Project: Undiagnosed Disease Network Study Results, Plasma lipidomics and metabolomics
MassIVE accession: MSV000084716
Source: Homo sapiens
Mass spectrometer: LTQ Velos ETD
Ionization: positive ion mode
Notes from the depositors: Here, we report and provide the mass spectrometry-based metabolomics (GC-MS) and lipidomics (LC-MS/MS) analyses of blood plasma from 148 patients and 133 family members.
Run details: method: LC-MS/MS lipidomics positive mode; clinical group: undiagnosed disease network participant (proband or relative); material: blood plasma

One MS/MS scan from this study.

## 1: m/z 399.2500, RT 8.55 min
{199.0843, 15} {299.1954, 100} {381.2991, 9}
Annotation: The ion is C18H40O7P+. A better scan would help confirm this.
